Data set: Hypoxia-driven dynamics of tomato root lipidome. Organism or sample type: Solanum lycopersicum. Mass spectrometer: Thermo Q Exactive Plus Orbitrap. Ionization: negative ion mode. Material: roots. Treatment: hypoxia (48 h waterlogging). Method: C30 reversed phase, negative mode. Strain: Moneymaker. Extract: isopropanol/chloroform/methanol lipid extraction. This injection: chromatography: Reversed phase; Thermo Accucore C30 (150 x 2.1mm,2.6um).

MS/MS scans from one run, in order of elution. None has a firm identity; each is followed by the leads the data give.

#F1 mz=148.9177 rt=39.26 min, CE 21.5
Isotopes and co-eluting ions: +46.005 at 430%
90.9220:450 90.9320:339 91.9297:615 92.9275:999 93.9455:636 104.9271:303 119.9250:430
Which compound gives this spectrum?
Reads as inorganic or metal-containing ion.

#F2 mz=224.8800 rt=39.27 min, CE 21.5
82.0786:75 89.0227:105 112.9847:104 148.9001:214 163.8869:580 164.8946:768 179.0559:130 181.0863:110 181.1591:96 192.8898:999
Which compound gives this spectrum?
Reads as inorganic or metal-containing ion.

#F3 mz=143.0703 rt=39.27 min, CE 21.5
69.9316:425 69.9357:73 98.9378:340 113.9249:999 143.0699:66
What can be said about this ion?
Reads as inorganic or metal-containing ion. A better scan would help confirm this. The spectrum may be mixed.
